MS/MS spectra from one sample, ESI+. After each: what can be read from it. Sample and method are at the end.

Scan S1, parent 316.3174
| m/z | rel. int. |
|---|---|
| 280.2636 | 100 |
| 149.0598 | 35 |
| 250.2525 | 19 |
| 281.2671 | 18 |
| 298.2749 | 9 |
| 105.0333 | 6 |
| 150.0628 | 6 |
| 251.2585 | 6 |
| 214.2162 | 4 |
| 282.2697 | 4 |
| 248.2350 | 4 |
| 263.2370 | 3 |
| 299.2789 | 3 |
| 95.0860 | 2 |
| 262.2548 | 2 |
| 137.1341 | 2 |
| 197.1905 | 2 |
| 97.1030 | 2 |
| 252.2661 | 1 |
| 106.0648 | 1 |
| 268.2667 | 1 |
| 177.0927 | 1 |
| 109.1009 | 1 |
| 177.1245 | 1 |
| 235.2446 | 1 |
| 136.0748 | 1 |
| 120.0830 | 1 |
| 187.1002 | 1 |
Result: Ion formula probably C19H42NO2+. A better scan would help confirm this. Much of the strong signal is not assigned to this ion. RT = 4.7 min

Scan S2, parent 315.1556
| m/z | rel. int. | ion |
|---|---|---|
| 149.0595 | 100 | C9H9O2+ |
| 105.0332 | 21 | C7H5O+ |
| 150.0658 | 9 |  |
| 106.0393 | 7 |  |
| 306.1757 | 6 |  |
| 151.0680 | 6 |  |
| 198.0287 | 6 |  |
| 195.0131 | 6 |  |
| 200.1354 | 6 |  |
| 221.0849 | 6 |  |
| 245.2236 | 6 |  |
| 180.1511 | 5 |  |
| 281.0798 | 5 |  |
| 298.1270 | 5 |  |
| 299.1818 | 5 |  |
| 285.0705 | 5 |  |
| 299.2265 | 5 |  |
| 125.0276 | 4 |  |
| 179.0746 | 4 |  |
| 269.0517 | 4 |  |
| 280.2638 | 4 |  |
| 307.1296 | 4 |  |
| 267.0513 | 4 |  |
| 279.2344 | 4 |  |
Result: Ion formula probably C19H23O4+. A better scan would help confirm this. (p = 0.67). RT = 6.3 min

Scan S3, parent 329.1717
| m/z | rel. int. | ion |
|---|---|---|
| 149.0594 | 100 | C9H9O2+ |
| 105.0333 | 40 | C7H5O+ |
| 163.0748 | 32 | C10H11O2+ |
| 119.0487 | 28 | C8H7O+ |
| 295.2244 | 15 |  |
| 293.2234 | 11 |  |
| 315.1219 | 8 |  |
| 225.1895 | 7 |  |
| 232.1129 | 7 |  |
| 151.9859 | 7 |  |
| 294.1585 | 7 |  |
| 125.0211 | 6 | C6H5O3+ |
| 173.1020 | 6 |  |
| 249.1876 | 6 |  |
| 329.1754 | 6 | precursor |
| 175.0773 | 6 |  |
| 263.2332 | 6 |  |
| 160.1116 | 6 |  |
| 255.1037 | 6 |  |
| 141.0854 | 6 |  |
| 205.0311 | 6 |  |
| 226.9802 | 6 |  |
| 284.0244 | 6 |  |
| 93.0726 | 5 |  |
| 121.1042 | 5 |  |
| 179.0030 | 5 |  |
| 201.1777 | 5 |  |
| 230.1151 | 5 |  |
Result: Ion formula probably C20H25O4+. (p = 0.60). RT = 5.7 min

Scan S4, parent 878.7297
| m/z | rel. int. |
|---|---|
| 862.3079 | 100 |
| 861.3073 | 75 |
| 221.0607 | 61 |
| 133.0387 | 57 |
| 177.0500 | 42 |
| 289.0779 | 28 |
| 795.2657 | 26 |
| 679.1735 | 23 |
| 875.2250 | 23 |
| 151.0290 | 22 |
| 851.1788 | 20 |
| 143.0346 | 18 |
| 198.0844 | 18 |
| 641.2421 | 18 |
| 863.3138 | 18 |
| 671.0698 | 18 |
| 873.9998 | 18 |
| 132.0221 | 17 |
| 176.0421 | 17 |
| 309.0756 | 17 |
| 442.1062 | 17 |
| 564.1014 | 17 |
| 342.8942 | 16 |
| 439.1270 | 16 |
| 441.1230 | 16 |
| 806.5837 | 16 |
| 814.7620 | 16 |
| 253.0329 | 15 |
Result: Ion formula probably C56H96NO6+. A better scan would help confirm this. RT = 6.6 min

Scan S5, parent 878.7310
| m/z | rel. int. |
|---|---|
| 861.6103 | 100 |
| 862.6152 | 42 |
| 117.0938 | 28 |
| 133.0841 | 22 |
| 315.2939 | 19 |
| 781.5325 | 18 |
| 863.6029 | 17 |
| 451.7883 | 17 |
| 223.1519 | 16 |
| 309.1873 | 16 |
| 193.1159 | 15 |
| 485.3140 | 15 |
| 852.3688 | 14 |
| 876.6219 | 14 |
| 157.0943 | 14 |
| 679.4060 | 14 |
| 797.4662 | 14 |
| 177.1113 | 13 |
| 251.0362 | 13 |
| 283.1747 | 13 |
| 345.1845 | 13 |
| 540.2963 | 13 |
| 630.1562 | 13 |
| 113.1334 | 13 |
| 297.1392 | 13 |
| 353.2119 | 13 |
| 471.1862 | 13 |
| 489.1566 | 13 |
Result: Ion formula probably C56H96NO6+. A better scan would help confirm this. RT = 6.7 min

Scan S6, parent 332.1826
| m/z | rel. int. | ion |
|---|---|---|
| 149.0598 | 100 | C9H9O2+ |
| 105.0327 | 20 | C7H5O+ |
| 150.0595 | 15 |  |
| 129.9890 | 3 |  |
| 218.8706 | 3 |  |
| 191.0631 | 3 |  |
| 106.0361 | 3 |  |
| 315.1289 | 3 |  |
| 293.0308 | 3 |  |
Result: Ion formula probably C19H26NO4+. A better scan would help confirm this. (p = 0.70). RT = 9.5 min

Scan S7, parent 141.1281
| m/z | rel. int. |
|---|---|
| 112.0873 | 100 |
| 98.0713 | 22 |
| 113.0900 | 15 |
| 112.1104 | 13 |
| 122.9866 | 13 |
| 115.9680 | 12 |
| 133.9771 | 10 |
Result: Ion formula probably C9H17O+. A better scan would help confirm this. (p = 0.79). RT = 9.8 min.
Ranked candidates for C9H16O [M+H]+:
  3-nonen-2-one, CCCCCC=CC(C)=O 0.21
  2-Nonenal, CCCCCCC=CC=O 0.04
  something else 0.75

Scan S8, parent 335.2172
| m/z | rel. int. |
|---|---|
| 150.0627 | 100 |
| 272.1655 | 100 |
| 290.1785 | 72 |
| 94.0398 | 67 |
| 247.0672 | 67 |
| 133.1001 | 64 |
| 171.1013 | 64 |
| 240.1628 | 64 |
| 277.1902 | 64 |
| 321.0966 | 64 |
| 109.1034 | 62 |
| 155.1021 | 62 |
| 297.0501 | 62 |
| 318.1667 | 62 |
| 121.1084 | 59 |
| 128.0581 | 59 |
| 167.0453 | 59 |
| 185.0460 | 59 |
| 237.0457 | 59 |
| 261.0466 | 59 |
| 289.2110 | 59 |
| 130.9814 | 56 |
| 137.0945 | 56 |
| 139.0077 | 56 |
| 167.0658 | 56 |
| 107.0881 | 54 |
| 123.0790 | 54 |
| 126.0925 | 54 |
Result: Ion formula probably C18H32NaO4+. This ion alone may not settle the call. RT = 3.8 min

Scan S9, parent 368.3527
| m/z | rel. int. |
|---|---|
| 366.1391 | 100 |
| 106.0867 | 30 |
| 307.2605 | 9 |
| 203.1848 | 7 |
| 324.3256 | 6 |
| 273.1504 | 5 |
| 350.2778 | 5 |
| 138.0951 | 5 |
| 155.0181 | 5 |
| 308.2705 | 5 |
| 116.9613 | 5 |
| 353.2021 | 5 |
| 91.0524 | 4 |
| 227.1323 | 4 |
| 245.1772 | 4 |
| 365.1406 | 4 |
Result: Ion formula probably C23H46NO2+. This ion alone may not settle the call. RT = 6.4 min

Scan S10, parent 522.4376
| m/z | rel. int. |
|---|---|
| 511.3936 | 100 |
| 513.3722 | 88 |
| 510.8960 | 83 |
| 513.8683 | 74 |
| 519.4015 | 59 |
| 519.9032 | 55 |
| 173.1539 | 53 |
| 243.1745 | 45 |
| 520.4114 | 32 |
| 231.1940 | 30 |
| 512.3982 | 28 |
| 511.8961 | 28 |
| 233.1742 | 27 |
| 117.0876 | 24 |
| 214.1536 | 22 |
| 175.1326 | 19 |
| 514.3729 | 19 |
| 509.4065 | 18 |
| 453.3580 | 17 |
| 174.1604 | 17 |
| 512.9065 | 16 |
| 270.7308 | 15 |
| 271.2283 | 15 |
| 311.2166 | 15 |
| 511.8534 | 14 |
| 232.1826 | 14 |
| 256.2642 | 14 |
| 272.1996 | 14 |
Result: Ion formula probably C28H60NO7+. A better scan would help confirm this. Much of the strong signal is not assigned to this ion. RT = 8.3 min

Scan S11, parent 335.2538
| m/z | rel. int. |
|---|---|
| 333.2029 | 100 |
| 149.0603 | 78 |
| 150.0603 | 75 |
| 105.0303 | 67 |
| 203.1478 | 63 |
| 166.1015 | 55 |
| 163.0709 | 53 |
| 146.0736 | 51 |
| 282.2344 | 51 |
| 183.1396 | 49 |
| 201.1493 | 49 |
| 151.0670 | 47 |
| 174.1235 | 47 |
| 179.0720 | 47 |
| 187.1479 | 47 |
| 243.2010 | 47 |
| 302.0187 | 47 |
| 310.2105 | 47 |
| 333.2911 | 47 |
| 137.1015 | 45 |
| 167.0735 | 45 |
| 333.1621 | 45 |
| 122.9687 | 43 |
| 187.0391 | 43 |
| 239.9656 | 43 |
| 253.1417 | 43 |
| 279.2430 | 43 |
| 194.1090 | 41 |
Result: Ion formula probably C19H36NaO3+. This ion alone may not settle the call. RT = 4.8 min

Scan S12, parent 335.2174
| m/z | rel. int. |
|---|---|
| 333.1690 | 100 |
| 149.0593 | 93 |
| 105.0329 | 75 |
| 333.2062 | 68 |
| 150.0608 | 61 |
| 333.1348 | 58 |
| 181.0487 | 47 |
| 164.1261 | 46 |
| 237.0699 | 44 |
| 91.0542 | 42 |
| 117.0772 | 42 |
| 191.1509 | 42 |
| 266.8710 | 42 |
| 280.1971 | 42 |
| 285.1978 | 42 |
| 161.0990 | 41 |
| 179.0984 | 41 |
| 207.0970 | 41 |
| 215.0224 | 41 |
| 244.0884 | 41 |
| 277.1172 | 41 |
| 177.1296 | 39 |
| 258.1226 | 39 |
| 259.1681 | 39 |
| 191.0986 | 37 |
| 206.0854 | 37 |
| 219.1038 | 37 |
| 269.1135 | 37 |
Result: Ion formula probably C18H32NaO4+. This ion alone may not settle the call. RT = 3.7 min

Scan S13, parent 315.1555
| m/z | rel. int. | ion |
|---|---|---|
| 149.0599 | 100 | C9H9O2+ |
| 105.0329 | 39 | C7H5O+ |
| 263.2356 | 14 |  |
| 150.0646 | 11 |  |
| 245.2310 | 9 |  |
| 283.9104 | 9 |  |
| 111.1146 | 7 | C8H15+ |
| 158.9689 | 7 |  |
| 182.0992 | 7 |  |
| 274.1436 | 7 |  |
| 271.0481 | 7 |  |
| 109.1035 | 7 |  |
| 279.2285 | 7 |  |
| 116.9849 | 6 |  |
| 207.1774 | 6 |  |
| 264.2438 | 6 |  |
| 271.1267 | 6 |  |
| 195.1132 | 6 |  |
| 197.1122 | 6 |  |
| 257.1432 | 6 |  |
| 97.9669 | 6 |  |
| 264.0725 | 6 |  |
| 91.0543 | 5 | C7H7+ |
| 106.0721 | 5 |  |
| 135.1184 | 5 |  |
| 147.0268 | 5 |  |
| 151.0703 | 5 |  |
| 173.9977 | 5 |  |
Result: Ion formula probably C19H23O4+. A better scan would help confirm this. (p = 0.67). RT = 6.2 min

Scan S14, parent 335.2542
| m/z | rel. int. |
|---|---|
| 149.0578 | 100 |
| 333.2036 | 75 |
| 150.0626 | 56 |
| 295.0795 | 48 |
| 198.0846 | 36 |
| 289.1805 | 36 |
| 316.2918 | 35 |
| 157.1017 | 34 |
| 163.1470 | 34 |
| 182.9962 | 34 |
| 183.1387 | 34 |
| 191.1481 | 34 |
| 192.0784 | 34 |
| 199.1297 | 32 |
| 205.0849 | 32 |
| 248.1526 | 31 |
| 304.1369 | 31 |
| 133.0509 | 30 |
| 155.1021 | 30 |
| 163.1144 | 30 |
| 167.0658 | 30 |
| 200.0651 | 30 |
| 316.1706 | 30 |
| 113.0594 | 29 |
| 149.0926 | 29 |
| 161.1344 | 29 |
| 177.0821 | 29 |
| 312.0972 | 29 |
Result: Ion formula probably C19H36NaO3+. This ion alone may not settle the call. RT = 4.8 min

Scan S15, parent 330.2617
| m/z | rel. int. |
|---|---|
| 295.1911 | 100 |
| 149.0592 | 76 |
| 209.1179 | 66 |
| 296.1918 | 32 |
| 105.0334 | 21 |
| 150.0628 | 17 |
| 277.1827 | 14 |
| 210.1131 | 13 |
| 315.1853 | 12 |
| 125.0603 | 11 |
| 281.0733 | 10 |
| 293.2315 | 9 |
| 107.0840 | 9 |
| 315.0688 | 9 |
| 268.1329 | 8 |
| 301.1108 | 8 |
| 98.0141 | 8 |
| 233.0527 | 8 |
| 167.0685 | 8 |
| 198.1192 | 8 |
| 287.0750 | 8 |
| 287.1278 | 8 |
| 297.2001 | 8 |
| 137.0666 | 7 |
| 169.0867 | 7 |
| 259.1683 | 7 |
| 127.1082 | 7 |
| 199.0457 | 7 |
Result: Ion formula probably C18H36NO4+. A better scan would help confirm this. Much of the strong signal is not assigned to this ion. RT = 3.8 min

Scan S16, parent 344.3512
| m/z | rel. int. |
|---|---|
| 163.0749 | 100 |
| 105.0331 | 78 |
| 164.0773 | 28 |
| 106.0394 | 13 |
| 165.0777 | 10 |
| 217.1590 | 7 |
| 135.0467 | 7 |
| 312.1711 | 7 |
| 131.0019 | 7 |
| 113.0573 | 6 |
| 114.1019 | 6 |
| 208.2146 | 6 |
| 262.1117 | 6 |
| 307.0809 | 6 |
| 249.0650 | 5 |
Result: Ion formula probably C21H46NO2+. RT = 5.8 min

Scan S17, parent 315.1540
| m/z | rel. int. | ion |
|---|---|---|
| 149.0594 | 100 | C9H9O2+ |
| 150.0632 | 18 |  |
| 105.0347 | 12 | C7H5O+ |
| 106.0347 | 10 |  |
| 267.1571 | 9 |  |
| 297.1805 | 7 |  |
| 312.6666 | 7 |  |
| 313.2706 | 7 |  |
| 151.0680 | 7 |  |
| 223.1413 | 7 |  |
| 148.9204 | 6 |  |
| 290.9786 | 6 |  |
| 312.3590 | 5 |  |
Result: Ion formula probably C17H24NaO4+. (p = 0.54). RT = 7.0 min.
Ranked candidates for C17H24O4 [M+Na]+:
  2-octanoyloxyethyl benzoate, CCCCCCCC(=O)OCCOC(=O)c1ccccc1 0.19
  2-(2-ethylhexanoyloxy)ethyl benzoate, CCCCC(CC)C(=O)OCCOC(=O)c1ccccc1 0.05
  something else 0.76

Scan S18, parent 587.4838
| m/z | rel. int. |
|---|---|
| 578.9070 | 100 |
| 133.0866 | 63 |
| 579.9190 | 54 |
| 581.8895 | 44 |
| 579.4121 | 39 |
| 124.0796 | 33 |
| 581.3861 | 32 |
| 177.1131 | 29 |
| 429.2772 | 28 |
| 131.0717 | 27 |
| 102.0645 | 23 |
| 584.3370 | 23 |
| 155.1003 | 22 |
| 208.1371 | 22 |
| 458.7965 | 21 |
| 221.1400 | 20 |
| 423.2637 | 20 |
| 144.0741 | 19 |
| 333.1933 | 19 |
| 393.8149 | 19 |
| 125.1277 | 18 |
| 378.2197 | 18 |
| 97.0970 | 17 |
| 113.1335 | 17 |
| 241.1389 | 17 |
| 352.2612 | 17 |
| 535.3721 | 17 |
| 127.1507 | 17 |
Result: Ion formula probably C34H67O7+. A better scan would help confirm this. RT = 7.0 min

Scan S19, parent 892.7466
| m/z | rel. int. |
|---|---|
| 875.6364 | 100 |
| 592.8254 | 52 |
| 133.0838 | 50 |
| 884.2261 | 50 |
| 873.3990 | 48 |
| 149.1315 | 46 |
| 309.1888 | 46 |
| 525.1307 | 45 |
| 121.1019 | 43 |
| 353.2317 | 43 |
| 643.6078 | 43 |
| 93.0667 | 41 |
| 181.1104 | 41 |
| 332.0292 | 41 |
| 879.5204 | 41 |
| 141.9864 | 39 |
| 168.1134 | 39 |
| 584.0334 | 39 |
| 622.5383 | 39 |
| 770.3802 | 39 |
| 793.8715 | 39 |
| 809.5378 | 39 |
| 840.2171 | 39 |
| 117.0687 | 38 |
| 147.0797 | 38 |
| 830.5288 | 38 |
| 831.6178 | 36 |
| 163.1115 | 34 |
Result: Ion formula probably C57H98NO6+. RT = 7.2 min

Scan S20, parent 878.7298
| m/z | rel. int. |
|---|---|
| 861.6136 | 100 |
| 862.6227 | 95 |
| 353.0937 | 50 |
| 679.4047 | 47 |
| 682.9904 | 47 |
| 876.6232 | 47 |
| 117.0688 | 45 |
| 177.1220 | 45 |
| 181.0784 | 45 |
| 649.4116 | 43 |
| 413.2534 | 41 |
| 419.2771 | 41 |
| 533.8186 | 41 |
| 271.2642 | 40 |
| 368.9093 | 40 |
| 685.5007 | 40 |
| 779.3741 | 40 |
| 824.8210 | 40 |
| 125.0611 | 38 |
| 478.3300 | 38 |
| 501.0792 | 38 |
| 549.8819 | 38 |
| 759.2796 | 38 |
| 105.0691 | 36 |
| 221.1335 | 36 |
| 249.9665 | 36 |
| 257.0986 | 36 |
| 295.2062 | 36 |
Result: Ion formula probably C56H96NO6+. A better scan would help confirm this. RT = 6.5 min

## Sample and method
Species: Homo sapiens
Mass spectrometer: maXis
Run details: material: skin swab
Project: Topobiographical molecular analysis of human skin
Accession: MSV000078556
